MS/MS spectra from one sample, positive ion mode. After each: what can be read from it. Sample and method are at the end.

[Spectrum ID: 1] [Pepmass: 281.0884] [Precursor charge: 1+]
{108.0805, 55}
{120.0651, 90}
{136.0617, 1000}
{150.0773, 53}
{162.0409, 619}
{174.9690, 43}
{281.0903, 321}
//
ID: By mass alone: 162.0409 C6H4N5O+, 150.0773 C6H8N5+, 136.0617 C5H6N5+, 120.0651 C4H10NO3+, 108.0805 C7H10N+. RT 1.8 min.

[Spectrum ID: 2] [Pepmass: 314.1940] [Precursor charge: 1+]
{60.0811, 190} [C3H10N+]
{72.0810, 447} [C4H10N+]
{84.0808, 95} [C5H10N+]
{85.0284, 1000} [C4H5O2+]
{93.0698, 175} [C7H9+]
{107.0853, 67} [C8H11+]
{135.0804, 117} [C9H11O+]
{144.1013, 41} [C7H14NO2+]
{149.0597, 31}
{153.0910, 237} [C9H13O2+]
{194.0811, 34}
{237.1114, 63} [C13H17O4+ (C3H11NO lost)]
{249.1236, 35}
{255.1225, 53} [C13H19O5+ (C3H9N lost)]
{267.1335, 51}
{314.1951, 848} [C16H28NO5+ (precursor)]
//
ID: Likely formula C16H27NO5 ([M+H]+, ion C16H28NO5+). RT 1.8 min.

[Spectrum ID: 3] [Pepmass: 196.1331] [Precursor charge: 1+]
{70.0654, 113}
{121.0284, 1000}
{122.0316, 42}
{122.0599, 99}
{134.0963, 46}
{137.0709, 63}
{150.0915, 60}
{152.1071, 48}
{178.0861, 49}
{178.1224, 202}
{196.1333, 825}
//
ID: Ion formula C11H18NO2+; adduct and structure open. RT 1.5 min.

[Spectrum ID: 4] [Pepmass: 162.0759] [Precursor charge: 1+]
{56.0498, 102} [C3H6N+]
{56.9652, 97}
{57.0339, 90} [C3H5O+]
{61.0400, 80}
{69.0338, 303} [C4H5O+ (C2H7NO3 lost)]
{69.0701, 315} [C5H9+ (CH3NO4 lost)]
{71.0495, 86} [C4H7O+ (C2H5NO3 lost)]
{74.0602, 442} [C3H8NO+ (C3H4O3 lost)]
{76.0395, 245} [C2H6NO2+ (C4H6O2 lost)]
{84.9598, 468}
{85.0284, 322} [C4H5O2+ (C2H7NO2 lost)]
{87.0442, 125} [C4H7O2+ (C2H5NO2 lost)]
{97.0284, 204} [C5H5O2+ (CH7NO2 lost)]
{98.0600, 71} [C5H8NO+ (CH2O2 + H2O lost)]
{98.9868, 99}
{99.0439, 164} [C5H7O2+ (CH5NO2 lost)]
{102.0549, 224} [C4H8NO2+ (C2H4O2 lost)]
{102.9702, 127}
{105.0334, 1000}
{116.0706, 80} [C5H10NO2+ (CH2O2 lost)]
{116.9970, 133}
{117.0546, 118} [C5H9O3+ (CH3NO lost)]
{120.0654, 433} [C4H10NO3+ (C2H2O lost)]
{120.0803, 92}
{126.0550, 96} [C6H8NO2+ (2 H2O lost)]
{127.0388, 115} [C6H7O3+ (H2O + NH3 lost)]
{132.9693, 218}
{134.0596, 103}
{135.0075, 217}
{139.0294, 228}
{139.9820, 116}
{142.0175, 127}
{144.0654, 216} [C6H10NO3+ (H2O lost)]
{150.9800, 128}
{160.0284, 91}
{162.0762, 113} [C6H12NO4+ (precursor)]
//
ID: Likely formula C6H11NO4 ([M+H]+, ion C6H12NO4+). RT 1.8 min.

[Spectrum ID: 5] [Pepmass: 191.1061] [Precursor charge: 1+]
{61.0110, 240}
{69.0701, 1000} [C5H9+]
{73.0650, 162} [C4H9O+]
{87.0263, 74}
{97.0648, 284} [C6H9O+ (C6H6O lost)]
{115.0753, 621} [C6H11O2+ (C6H4 lost)]
{129.0368, 32}
{175.0787, 869}
//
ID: Likely formula C12H14O2 ([M+H]+, ion C12H15O2+). RT 1.8 min.

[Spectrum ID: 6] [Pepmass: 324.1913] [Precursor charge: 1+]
{60.0812, 167} [C3H10N+]
{85.0285, 396} [C4H5O2+]
{121.0282, 52} [C7H5O2+]
{135.0916, 378} [C8H11N2+]
{144.1019, 124} [C7H14NO2+]
{162.1125, 61} [C7H16NO3+]
{163.0866, 1000} [C9H11N2O+]
{164.0901, 54}
{167.0703, 42} [C9H11O3+]
{181.0972, 336} [C9H13N2O2+]
{195.0626, 34}
{195.1127, 107} [C10H15N2O2+]
{265.1179, 305} [C13H17N2O4+ (C3H9N lost)]
{306.0940, 34}
{324.1913, 578} [C16H26N3O4+ (precursor)]
//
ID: Ion formula probably C16H26N3O4+. RT 1.3 min.

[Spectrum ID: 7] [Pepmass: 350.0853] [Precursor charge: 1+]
{60.0812, 38}
{61.0402, 48}
{70.0655, 39}
{85.0285, 193} [C4H5O2+]
{86.0965, 40} [C5H12N+]
{95.0865, 40}
{99.0442, 324} [C5H7O2+]
{105.0336, 92} [C7H5O+]
{109.0646, 60} [C7H9O+]
{113.0228, 51} [C5H5O3+]
{114.0663, 427}
{126.0219, 73}
{127.0388, 766} [C6H7O3+]
{130.0503, 65} [C5H8NO3+]
{131.0347, 48} [C5H7O4+]
{139.0753, 85} [C8H11O2+]
{146.0603, 306} [C9H8NO+]
{147.0799, 40}
{151.0754, 42} [C9H11O2+]
{153.0539, 57} [C8H9O3+]
{157.0863, 59} [C8H13O3+]
{161.0956, 72} [C11H13O+]
{162.0914, 237} [C10H12NO+]
{170.0810, 47} [C8H12NO3+]
{174.0527, 1000} [C8H9NNaO2+]
{175.0419, 215}
{175.0566, 44}
{176.0678, 53} [C8H11NNaO2+]
{177.1184, 42}
{189.0914, 52} [C12H13O2+]
{192.0335, 57}
{199.0215, 76} [C6H8NaO6+]
{210.0436, 189}
{236.0244, 70}
{254.0341, 283}
{350.0844, 195} [C14H17NNaO8+ (precursor)]
//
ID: Tentatively Acetaminophen glucuronide, CC(=O)Nc1ccc(OC2OC(C(=O)O)C(O)C(O)C2O)cc1 or a related isomer (C14H17NO8, [M+Na]+). RT 1.3 min.
Candidates for C14H17NO8 [M+Na]+, with the chance of each: Acetaminophen glucuronide, CC(=O)Nc1ccc(OC2OC(C(=O)O)C(O)C(O)C2O)cc1 (0.54) | not listed (0.46)

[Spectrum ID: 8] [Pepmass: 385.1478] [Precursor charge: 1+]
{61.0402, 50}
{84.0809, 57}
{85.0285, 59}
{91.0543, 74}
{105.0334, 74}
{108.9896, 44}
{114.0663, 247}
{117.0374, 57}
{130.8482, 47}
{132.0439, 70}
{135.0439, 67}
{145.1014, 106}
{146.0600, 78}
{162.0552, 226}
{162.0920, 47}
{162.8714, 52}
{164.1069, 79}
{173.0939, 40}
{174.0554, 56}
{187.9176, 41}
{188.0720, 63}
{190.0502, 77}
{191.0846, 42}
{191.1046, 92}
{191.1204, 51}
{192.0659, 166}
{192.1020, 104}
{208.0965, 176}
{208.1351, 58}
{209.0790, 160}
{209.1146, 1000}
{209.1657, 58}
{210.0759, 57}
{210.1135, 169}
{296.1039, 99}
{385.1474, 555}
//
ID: By mass alone: 164.1069 C10H14NO+, 145.1014 C11H13+, 114.0663 C4H8N3O+, 91.0543 C7H7+, 85.0285 C4H5O2+, 84.0809 C5H10N+. RT 1.4 min.

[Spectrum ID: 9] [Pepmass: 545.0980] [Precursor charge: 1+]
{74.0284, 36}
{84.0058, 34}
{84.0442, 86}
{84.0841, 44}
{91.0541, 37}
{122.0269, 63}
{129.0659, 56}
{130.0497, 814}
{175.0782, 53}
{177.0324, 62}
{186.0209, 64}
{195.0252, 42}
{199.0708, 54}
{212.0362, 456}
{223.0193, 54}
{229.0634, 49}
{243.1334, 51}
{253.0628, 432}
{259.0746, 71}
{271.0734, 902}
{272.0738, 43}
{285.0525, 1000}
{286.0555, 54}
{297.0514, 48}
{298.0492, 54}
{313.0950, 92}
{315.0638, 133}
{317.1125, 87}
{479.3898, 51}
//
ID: By mass alone: 130.0497 C5H8NO3+, 129.0659 C5H9N2O2+, 84.0442 C4H6NO+. RT 1.8 min.

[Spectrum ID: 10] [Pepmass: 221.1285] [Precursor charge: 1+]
{61.0400, 50}
{86.0964, 50} [C5H12N+]
{89.9637, 119}
{91.0541, 38}
{95.0491, 33}
{105.0335, 1000} [C7H5O+]
{106.0371, 43}
{108.0807, 33}
{116.9746, 60}
{131.9854, 82}
{132.9695, 206}
{136.0756, 135} [C8H10NO+ (C4H7NO lost)]
{149.9960, 173}
{150.9800, 88}
{160.9642, 70}
{165.0646, 69}
{174.9918, 51}
{175.9753, 57}
{178.9747, 112}
{180.0656, 65}
{193.0016, 106}
{193.1335, 168} [C11H17N2O+ (CO lost)]
{194.0926, 118}
{202.0979, 76}
{203.1180, 53} [C12H15N2O+ (H2O lost)]
{221.1287, 789} [C12H17N2O2+ (precursor)]
//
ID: Ion formula probably C12H17N2O2+. RT 1.4 min.

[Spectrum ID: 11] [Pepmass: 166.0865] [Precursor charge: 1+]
{67.0546, 35}
{69.0338, 30}
{79.0545, 43} [C6H7+ (C3H5NO2 lost)]
{84.9598, 40}
{91.0542, 53} [C7H7+ (C2H5NO2 lost)]
{93.0699, 60} [C7H9+ (C2H3NO2 lost)]
{95.0492, 36}
{103.0543, 40}
{105.0699, 44} [C8H9+ (CH3NO2 lost)]
{107.0491, 39}
{107.0855, 85} [C8H11+ (CHNO2 lost)]
{108.0442, 35}
{119.0855, 86}
{120.0808, 1000} [C8H10N+ (CH2O2 lost)]
{121.0649, 42} [C8H9O+ (CH3NO lost)]
{121.0760, 85}
{121.0842, 37}
{121.1011, 43}
{123.0807, 37}
{124.0506, 131}
{131.0495, 31}
{137.0960, 42}
{138.0549, 57} [C7H8NO2+ (C2H4 lost)]
{139.0867, 37}
{142.0611, 54}
{147.0805, 30}
{148.0389, 30}
{149.0710, 62}
{166.0861, 157} [C9H12NO2+ (precursor)]
//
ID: Ion formula C9H12NO2+; adduct and structure open. RT 1.3 min.
Candidates, with the chance of each: Cinnamic acid, O=C(O)C=Cc1ccccc1 as [M+NH4]+ (0.25) | Phenylalanine, NC(Cc1ccccc1)C(=O)O as [M+H]+ (0.03) | not listed (0.72)

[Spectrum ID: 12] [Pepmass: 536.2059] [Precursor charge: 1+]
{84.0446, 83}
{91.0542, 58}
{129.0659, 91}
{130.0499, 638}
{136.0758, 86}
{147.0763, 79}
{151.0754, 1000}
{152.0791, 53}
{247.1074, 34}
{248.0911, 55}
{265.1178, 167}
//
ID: Ranked ion formulas (unconfirmed): C19H35N3NaO13+, score 0.72. The first would be C19H35N3O13 as [M+Na]+. Under C19H35N3NaO13+: peaks explained: 265.1178 C13H17N2O4+, 248.0911 C13H14NO4+, 151.0754 C9H11O2+, 147.0763 C5H11N2O3+, 136.0758 C8H10NO+, 130.0499 C5H8NO3+, 129.0659 C5H9N2O2+, 91.0542 C7H7+, 84.0446 C4H6NO+. RT 1.6 min.

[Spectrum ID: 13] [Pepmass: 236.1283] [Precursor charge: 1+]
{61.0400, 188}
{69.0703, 167} [C5H9+]
{70.0655, 77} [C4H8N+]
{72.0810, 45} [C4H10N+]
{79.0545, 37}
{81.0336, 42} [C5H5O+]
{81.0700, 76} [C6H9+]
{87.0440, 88} [C4H7O2+]
{89.0597, 102}
{93.0700, 104} [C7H9+]
{95.0489, 37}
{95.0856, 44} [C7H11+]
{97.0649, 87} [C6H9O+]
{98.0602, 39}
{105.0694, 40} [C8H9+]
{107.0857, 86} [C8H11+]
{111.0441, 112} [C6H7O2+]
{113.0600, 37}
{132.0807, 35}
{134.0963, 35}
{135.0815, 41}
{135.0916, 119}
{135.1166, 153} [C10H15+]
{136.0759, 78} [C8H10NO+]
{143.0704, 127} [C7H11O3+ (C6H7N lost)]
{149.1072, 79}
{150.0916, 73} [C9H12NO+ (C4H6O2 lost)]
{162.0552, 45} [C9H8NO2+ (C4H10O lost)]
{166.0865, 83} [C9H12NO2+ (C4H6O lost)]
{176.0705, 38}
{178.0862, 1000} [C10H12NO2+ (C3H6O lost)]
{190.0860, 92} [C11H12NO2+ (C2H6O lost)]
{210.0439, 151}
{218.0814, 65}
{218.1176, 125} [C13H16NO2+ (H2O lost)]
{236.1267, 521} [C13H18NO3+ (precursor)]
//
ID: Likely formula C13H17NO3 ([M+H]+, ion C13H18NO3+). RT 1.4 min.
Candidates for C13H17NO3 [M+H]+, with the chance of each: CC(=O)CC(C)NC(C(=O)O)c1ccccc1 (0.29) | not listed (0.71)

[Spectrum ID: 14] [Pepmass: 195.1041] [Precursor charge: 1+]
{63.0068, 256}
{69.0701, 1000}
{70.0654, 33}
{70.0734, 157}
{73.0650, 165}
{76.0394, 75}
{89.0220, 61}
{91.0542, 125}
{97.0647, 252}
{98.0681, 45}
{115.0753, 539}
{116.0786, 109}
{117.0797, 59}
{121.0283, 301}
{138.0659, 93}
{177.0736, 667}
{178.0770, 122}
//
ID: By mass alone: 73.0650 C4H9O+. RT 1.9 min.

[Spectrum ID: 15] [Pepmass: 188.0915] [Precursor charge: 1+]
{61.0399, 119}
{69.0338, 136} [C4H5O+]
{71.0494, 143} [C4H7O+]
{81.0337, 248} [C5H5O+]
{81.0699, 250} [C6H9+]
{84.0444, 199} [C4H6NO+]
{84.0809, 135} [C5H10N+]
{95.0491, 157} [C6H7O+ (C2H7NO3 lost)]
{95.0855, 199} [C7H11+ (CH3NO4 lost)]
{98.0599, 149} [C5H8NO+ (C3H6O3 lost)]
{100.0756, 962} [C5H10NO+ (C3H4O3 lost)]
{101.0598, 171} [C5H9O2+ (C3H5NO2 lost)]
{109.1011, 124}
{111.0436, 116} [C6H7O2+ (C2H7NO2 lost)]
{114.0550, 448} [C5H8NO2+ (C3H6O2 lost)]
{114.0913, 1000} [C6H12NO+ (C2H2O3 lost)]
{119.0301, 162}
{123.0803, 302}
{126.0549, 113} [C6H8NO2+ (C2H6O2 lost)]
{127.0390, 122} [C6H7O3+ (C2H7NO lost)]
{128.0343, 111} [C5H6NO3+ (C3H8O lost)]
{128.0708, 241} [C6H10NO2+ (C2H4O2 lost)]
{129.0543, 255} [C6H9O3+ (C2H5NO lost)]
{141.0905, 132}
{141.1103, 305}
{142.0320, 131}
{142.0861, 185} [C7H12NO2+ (CH2O2 lost)]
{142.1226, 155}
{146.0602, 252}
{146.0809, 323} [C6H12NO3+ (C2H2O lost)]
{147.0250, 457}
{151.0757, 208}
{165.0358, 162}
{169.1055, 414}
{170.0811, 176} [C8H12NO3+ (H2O lost)]
{188.0913, 630} [C8H14NO4+ (precursor)]
//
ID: Likely formula C8H13NO4 ([M+H]+, ion C8H14NO4+). RT 1.8 min.

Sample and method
Species: Homo sapiens
Acquired on: Q Exactive
Sample metadata: clinical group: type 1 diabetes, overweight; method: C18 RP-UHPLC, positive mode, Q Exactive; material: urine
Project: IIN - Seed Urine Data
Repository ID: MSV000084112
